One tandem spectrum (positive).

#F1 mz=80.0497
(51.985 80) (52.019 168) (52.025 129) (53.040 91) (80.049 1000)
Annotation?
Best ion formula, uncertain: C5H6N+. This spectrum alone may not be enough to confirm it.

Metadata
Species: Homo sapiens
Mass spectrometer: 6545 Q-TOF LC/MS
Data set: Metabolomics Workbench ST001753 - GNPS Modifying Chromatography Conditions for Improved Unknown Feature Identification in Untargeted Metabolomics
